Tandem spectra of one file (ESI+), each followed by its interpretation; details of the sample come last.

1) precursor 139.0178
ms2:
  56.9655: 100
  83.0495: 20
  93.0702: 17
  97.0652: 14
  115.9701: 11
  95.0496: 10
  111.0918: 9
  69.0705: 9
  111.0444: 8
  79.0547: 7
No confident match or formula. RT 2.1 min.

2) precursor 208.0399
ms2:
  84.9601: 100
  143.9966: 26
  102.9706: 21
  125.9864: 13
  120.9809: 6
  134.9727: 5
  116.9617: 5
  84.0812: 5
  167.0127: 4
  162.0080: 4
Likely calcium adduct ion: CaC7H10N3O2+. Confidence 0.80. RT 2.4 min.

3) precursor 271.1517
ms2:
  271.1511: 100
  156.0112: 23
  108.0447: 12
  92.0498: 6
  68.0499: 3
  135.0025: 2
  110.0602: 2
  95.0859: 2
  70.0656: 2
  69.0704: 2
Fragments with one fitting formula: 110.0602 C6H8NO+, 108.0447 C6H6NO+, 95.0859 C7H11+, 92.0498 C6H6N+, 70.0656 C4H8N+, 69.0704 C5H9+, 68.0499 C4H6N+. RT 2.3 min.

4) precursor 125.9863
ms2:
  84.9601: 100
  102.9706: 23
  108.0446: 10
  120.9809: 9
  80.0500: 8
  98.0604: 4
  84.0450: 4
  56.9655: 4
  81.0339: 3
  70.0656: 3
Likely calcium adduct ion: CaC3H4NO2+. Confidence 0.65. RT 2.2 min.

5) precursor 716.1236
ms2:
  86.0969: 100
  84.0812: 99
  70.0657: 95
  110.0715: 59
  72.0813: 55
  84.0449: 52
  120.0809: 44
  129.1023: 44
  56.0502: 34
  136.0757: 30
Fragments with one fitting formula: 120.0809 C8H10N+, 110.0715 C5H8N3+, 86.0969 C5H12N+, 84.0812 C5H10N+, 84.0449 C4H6NO+, 72.0813 C4H10N+, 70.0657 C4H8N+, 56.0502 C3H6N+. Possible markers: 120.0809 (phenylalanine immonium), 110.0715 (histidine immonium), 86.0969 (leucine or isoleucine immonium). RT 2.5 min.

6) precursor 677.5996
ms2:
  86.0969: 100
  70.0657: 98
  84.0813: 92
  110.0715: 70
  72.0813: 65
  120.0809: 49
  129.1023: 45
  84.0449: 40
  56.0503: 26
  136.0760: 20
Fragments with one fitting formula: 136.0760 C8H10NO+, 120.0809 C8H10N+, 110.0715 C5H8N3+, 86.0969 C5H12N+, 84.0813 C5H10N+, 84.0449 C4H6NO+, 72.0813 C4H10N+, 70.0657 C4H8N+, 56.0503 C3H6N+. Possible markers: 136.0760 (tyrosine immonium), 120.0809 (phenylalanine immonium), 110.0715 (histidine immonium). RT 2.5 min.

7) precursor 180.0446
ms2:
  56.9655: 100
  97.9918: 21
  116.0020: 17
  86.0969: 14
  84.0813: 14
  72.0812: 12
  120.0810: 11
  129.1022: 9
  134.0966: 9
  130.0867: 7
Fragments with one fitting formula: 84.0813 C5H10N+. RT 2.3 min.

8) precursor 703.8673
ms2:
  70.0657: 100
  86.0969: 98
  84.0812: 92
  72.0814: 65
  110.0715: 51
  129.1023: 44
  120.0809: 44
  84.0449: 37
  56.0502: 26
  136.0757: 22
Fragments with one fitting formula: 120.0809 C8H10N+, 110.0715 C5H8N3+, 86.0969 C5H12N+, 84.0812 C5H10N+, 84.0449 C4H6NO+, 72.0814 C4H10N+, 70.0657 C4H8N+, 56.0502 C3H6N+. Possible markers: 120.0809 (phenylalanine immonium), 110.0715 (histidine immonium), 86.0969 (leucine or isoleucine immonium). RT 2.5 min.

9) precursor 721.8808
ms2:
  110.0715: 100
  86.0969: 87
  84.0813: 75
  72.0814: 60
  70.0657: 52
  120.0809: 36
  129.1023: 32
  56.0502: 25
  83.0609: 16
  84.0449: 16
Fragments with one fitting formula: 120.0809 C8H10N+, 110.0715 C5H8N3+, 86.0969 C5H12N+, 84.0813 C5H10N+, 84.0449 C4H6NO+, 83.0609 C4H7N2+, 72.0814 C4H10N+, 70.0657 C4H8N+, 56.0502 C3H6N+. Possible markers: 120.0809 (phenylalanine immonium), 110.0715 (histidine immonium), 86.0969 (leucine or isoleucine immonium). RT 2.5 min.

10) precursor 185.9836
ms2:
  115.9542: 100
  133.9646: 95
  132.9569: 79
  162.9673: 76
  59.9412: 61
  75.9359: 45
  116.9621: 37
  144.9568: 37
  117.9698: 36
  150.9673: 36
Likely inorganic or metal-containing ion. Confidence 0.80. RT 2.2 min.

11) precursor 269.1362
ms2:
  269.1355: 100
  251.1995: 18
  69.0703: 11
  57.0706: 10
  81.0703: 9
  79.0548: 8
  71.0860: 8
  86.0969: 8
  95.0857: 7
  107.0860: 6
Fragments with one fitting formula: 107.0860 C8H11+, 95.0857 C7H11+, 86.0969 C5H12N+, 81.0703 C6H9+, 79.0548 C6H7+, 71.0860 C5H11+, 69.0703 C5H9+, 57.0706 C4H9+. Possible markers: 86.0969 (leucine or isoleucine immonium). RT 2.4 min.

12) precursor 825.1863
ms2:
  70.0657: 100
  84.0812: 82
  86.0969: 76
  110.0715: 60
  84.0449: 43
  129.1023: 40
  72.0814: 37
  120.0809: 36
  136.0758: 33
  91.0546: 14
Fragments with one fitting formula: 120.0809 C8H10N+, 110.0715 C5H8N3+, 91.0546 C7H7+, 86.0969 C5H12N+, 84.0812 C5H10N+, 84.0449 C4H6NO+, 72.0814 C4H10N+, 70.0657 C4H8N+. Possible markers: 120.0809 (phenylalanine immonium), 110.0715 (histidine immonium), 86.0969 (leucine or isoleucine immonium). RT 2.5 min.

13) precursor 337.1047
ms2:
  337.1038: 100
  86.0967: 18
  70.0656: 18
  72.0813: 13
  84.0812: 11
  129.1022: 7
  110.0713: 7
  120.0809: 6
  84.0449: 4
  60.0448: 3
Fragments with one fitting formula: 120.0809 C8H10N+, 110.0713 C5H8N3+, 86.0967 C5H12N+, 84.0812 C5H10N+, 84.0449 C4H6NO+, 72.0813 C4H10N+, 70.0656 C4H8N+, 60.0448 C2H6NO+. Possible markers: 120.0809 (phenylalanine immonium), 110.0713 (histidine immonium), 86.0967 (leucine or isoleucine immonium). Ranked ion formulas (unconfirmed): C14H18N4O4P+, score 0.10. RT 2.3 min.

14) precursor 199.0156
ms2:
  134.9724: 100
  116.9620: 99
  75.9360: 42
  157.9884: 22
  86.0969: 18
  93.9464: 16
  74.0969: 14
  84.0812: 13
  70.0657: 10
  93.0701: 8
No confident match or formula. RT 2.4 min.

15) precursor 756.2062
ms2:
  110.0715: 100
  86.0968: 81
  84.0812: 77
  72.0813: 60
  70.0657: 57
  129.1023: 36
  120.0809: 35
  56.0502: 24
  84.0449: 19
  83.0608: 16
Fragments with one fitting formula: 120.0809 C8H10N+, 110.0715 C5H8N3+, 86.0968 C5H12N+, 84.0812 C5H10N+, 84.0449 C4H6NO+, 83.0608 C4H7N2+, 72.0813 C4H10N+, 70.0657 C4H8N+, 56.0502 C3H6N+. Possible markers: 120.0809 (phenylalanine immonium), 110.0715 (histidine immonium), 86.0968 (leucine or isoleucine immonium). Ranked ion formulas (unconfirmed): C31H38N3O19+, score 0.09. RT 2.5 min.

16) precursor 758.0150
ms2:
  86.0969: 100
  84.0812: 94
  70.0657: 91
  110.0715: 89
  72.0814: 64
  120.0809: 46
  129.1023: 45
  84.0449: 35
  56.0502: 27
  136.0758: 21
Fragments with one fitting formula: 136.0758 C8H10NO+, 120.0809 C8H10N+, 110.0715 C5H8N3+, 86.0969 C5H12N+, 84.0812 C5H10N+, 84.0449 C4H6NO+, 72.0814 C4H10N+, 70.0657 C4H8N+, 56.0502 C3H6N+. Possible markers: 136.0758 (tyrosine immonium), 120.0809 (phenylalanine immonium), 110.0715 (histidine immonium). RT 2.5 min.

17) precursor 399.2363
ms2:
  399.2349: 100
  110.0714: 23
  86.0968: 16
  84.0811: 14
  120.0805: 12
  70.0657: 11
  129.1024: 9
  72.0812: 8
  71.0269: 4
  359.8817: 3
Ion C17H31N6O5+, likely [M+H]+ of C17H30N6O5; structure open. Confidence 0.71. RT 2.4 min.
Assigned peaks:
m/z 399.2349 C17H31N6O5+ precursor
m/z 129.1024 C6H13N2O+
m/z 120.0805 C8H10N+
m/z 110.0714 C5H8N3+
m/z 86.0968 C5H12N+
m/z 84.0811 C5H10N+
m/z 72.0812 C4H10N+
m/z 70.0657 C4H8N+

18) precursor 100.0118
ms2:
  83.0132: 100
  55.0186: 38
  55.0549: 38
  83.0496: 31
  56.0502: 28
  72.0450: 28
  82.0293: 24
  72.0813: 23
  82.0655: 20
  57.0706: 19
Unassigned. RT 2.4 min.

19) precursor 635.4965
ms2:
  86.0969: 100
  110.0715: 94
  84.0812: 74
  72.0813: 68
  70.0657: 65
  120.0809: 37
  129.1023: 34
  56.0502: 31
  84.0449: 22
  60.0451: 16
Fragments with one fitting formula: 120.0809 C8H10N+, 110.0715 C5H8N3+, 86.0969 C5H12N+, 84.0812 C5H10N+, 84.0449 C4H6NO+, 72.0813 C4H10N+, 70.0657 C4H8N+, 60.0451 C2H6NO+, 56.0502 C3H6N+. Possible markers: 120.0809 (phenylalanine immonium), 110.0715 (histidine immonium), 86.0969 (leucine or isoleucine immonium). RT 2.5 min.

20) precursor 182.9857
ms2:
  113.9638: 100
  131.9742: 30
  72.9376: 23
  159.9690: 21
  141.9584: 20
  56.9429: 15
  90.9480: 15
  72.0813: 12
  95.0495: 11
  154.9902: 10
No confident match or formula. RT 2.4 min.

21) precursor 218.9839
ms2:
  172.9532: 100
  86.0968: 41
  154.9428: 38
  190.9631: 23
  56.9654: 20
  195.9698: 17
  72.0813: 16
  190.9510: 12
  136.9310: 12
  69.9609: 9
Likely inorganic or metal-containing ion. Confidence 0.80. RT 2.0 min.

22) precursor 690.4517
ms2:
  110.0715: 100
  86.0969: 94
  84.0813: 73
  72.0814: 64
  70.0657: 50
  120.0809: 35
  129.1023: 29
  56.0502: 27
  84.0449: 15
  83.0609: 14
Fragments with one fitting formula: 120.0809 C8H10N+, 110.0715 C5H8N3+, 86.0969 C5H12N+, 84.0813 C5H10N+, 84.0449 C4H6NO+, 83.0609 C4H7N2+, 72.0814 C4H10N+, 70.0657 C4H8N+, 56.0502 C3H6N+. Possible markers: 120.0809 (phenylalanine immonium), 110.0715 (histidine immonium), 86.0969 (leucine or isoleucine immonium). RT 2.5 min.

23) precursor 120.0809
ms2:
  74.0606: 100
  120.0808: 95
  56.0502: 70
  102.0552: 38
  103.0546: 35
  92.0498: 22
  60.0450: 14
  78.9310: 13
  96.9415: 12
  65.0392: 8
The ion is C8H10N+. RT 2.1 min.

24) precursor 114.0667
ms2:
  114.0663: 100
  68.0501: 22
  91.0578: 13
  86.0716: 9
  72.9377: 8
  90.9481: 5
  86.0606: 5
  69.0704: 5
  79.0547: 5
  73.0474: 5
Losses from the precursor: CO to 86.0716. Fragments with one fitting formula: 86.0716 C3H8N3+, 86.0606 C4H8NO+, 69.0704 C5H9+, 68.0501 C4H6N+. RT 2.4 min.

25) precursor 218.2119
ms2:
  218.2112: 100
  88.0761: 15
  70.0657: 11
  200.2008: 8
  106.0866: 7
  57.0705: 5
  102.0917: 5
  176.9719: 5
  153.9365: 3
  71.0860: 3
[M+H]+ of C12H27NO2; best candidate, uncertain: 2-[2-hydroxyethyl(octyl)amino]ethanol, CCCCCCCCN(CCO)CCO. Class: Organonitrogen compounds. Confidence 0.57. RT 2.4 min.
Candidates, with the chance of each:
2-[2-hydroxyethyl(octyl)amino]ethanol, CCCCCCCCN(CCO)CCO as [M+H]+: 57%
Dodecanoic acid, CCCCCCCCCCCC(=O)O as [M+NH4]+: 7%
not listed: 36%
Assigned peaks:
m/z 218.2112 C12H28NO2+ precursor
m/z 200.2008 C12H26NO+ loss of H2O
m/z 106.0866 C4H12NO2+ loss of C8H16
m/z 102.0917 C5H12NO+ loss of C7H16O
m/z 88.0761 C4H10NO+ loss of C8H18O
m/z 71.0860 C5H11+ loss of C7H17NO2
m/z 70.0657 C4H8N+ loss of C8H20O2
m/z 57.0705 C4H9+ loss of C8H19NO2

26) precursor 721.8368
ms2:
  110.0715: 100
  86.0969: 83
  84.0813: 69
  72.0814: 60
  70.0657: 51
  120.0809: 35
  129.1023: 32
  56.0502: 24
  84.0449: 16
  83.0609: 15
Fragments with one fitting formula: 120.0809 C8H10N+, 110.0715 C5H8N3+, 86.0969 C5H12N+, 84.0813 C5H10N+, 84.0449 C4H6NO+, 83.0609 C4H7N2+, 72.0814 C4H10N+, 70.0657 C4H8N+, 56.0502 C3H6N+. Possible markers: 120.0809 (phenylalanine immonium), 110.0715 (histidine immonium), 86.0969 (leucine or isoleucine immonium). RT 2.5 min.

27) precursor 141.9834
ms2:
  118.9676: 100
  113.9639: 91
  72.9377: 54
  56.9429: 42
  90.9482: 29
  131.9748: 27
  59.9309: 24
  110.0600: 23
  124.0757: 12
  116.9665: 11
Likely inorganic or metal-containing ion. Confidence 0.80. RT 2.2 min.

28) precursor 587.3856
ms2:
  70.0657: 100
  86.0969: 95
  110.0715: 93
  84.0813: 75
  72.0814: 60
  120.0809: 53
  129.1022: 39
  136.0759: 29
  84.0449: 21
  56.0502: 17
Fragments with one fitting formula: 136.0759 C8H10NO+, 120.0809 C8H10N+, 110.0715 C5H8N3+, 86.0969 C5H12N+, 84.0813 C5H10N+, 84.0449 C4H6NO+, 72.0814 C4H10N+, 70.0657 C4H8N+, 56.0502 C3H6N+. Possible markers: 136.0759 (tyrosine immonium), 120.0809 (phenylalanine immonium), 110.0715 (histidine immonium). RT 2.4 min.

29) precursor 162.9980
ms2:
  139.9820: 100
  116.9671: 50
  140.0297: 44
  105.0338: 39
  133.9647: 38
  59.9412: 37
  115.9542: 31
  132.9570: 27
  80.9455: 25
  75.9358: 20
Unknown. RT 2.1 min.

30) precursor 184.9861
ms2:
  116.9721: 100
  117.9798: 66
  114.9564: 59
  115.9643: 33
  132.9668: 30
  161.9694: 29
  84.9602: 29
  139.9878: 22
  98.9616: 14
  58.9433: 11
Likely inorganic or metal-containing ion. Confidence 0.80. RT 2.4 min.

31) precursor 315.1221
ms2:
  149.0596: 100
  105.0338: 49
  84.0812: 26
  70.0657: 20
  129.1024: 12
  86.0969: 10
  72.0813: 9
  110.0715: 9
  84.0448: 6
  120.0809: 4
Fragments with one fitting formula: 129.1024 C6H13N2O+, 110.0715 C5H8N3+, 86.0969 C5H12N+, 84.0812 C5H10N+, 84.0448 C4H6NO+, 72.0813 C4H10N+, 70.0657 C4H8N+. Possible markers: 84.0812 (lysine or pipecolate immonium), 70.0657 (proline immonium). RT 2.1 min.

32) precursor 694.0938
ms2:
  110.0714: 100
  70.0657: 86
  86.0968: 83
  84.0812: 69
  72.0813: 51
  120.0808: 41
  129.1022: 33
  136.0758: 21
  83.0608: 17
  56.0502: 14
Fragments with one fitting formula: 120.0808 C8H10N+, 110.0714 C5H8N3+, 86.0968 C5H12N+, 84.0812 C5H10N+, 83.0608 C4H7N2+, 72.0813 C4H10N+, 70.0657 C4H8N+, 56.0502 C3H6N+. Possible markers: 120.0808 (phenylalanine immonium), 110.0714 (histidine immonium), 86.0968 (leucine or isoleucine immonium). RT 2.4 min.

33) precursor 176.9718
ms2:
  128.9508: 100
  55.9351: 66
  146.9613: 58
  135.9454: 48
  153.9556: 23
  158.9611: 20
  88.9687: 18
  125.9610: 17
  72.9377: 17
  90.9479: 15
Likely inorganic or metal-containing ion. Confidence 0.80. RT 2.1 min.

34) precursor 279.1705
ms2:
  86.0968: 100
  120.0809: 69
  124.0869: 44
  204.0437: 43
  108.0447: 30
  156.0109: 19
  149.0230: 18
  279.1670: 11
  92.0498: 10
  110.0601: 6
[M+H]+ of C15H22N2O3; a weak lead is H-Ile-Phe, CCC(C)C(N)C(=O)NC(Cc1ccccc1)C(=O)O or something close to it. Confidence 0.55. RT 2.3 min.
Candidates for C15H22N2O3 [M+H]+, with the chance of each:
H-Ile-Phe, CCC(C)C(N)C(=O)NC(Cc1ccccc1)C(=O)O: 26%
H-Leu-Phe-OH, CC(C)CC(N)C(=O)NC(Cc1ccccc1)C(=O)O: 7%
not listed: 67%
Assigned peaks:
m/z 149.0230 C8H5O3+ loss of C7H18N2
m/z 120.0809 C8H10N+ loss of C7H13NO3
m/z 110.0601 C6H8NO+ loss of C9H15NO2
m/z 108.0447 C6H6NO+ loss of C9H17NO2
m/z 92.0498 C6H6N+ loss of C9H17NO3
m/z 86.0968 C5H12N+ loss of C10H11NO3

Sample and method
MS platform: Q Exactive Plus
Sample metadata: method: positive mode, C8 column, Q Exactive Plus; run type: pooled QC
Data set: Leishmania-8-13-2020-Hamster-liver-gut-spleen-negative
